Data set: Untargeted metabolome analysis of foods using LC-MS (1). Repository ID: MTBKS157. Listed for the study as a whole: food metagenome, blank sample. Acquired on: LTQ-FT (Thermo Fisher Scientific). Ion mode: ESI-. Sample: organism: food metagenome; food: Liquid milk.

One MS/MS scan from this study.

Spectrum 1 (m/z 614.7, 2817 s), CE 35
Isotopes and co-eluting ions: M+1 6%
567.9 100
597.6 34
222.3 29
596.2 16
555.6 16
Reads as inorganic or metal-containing ion.
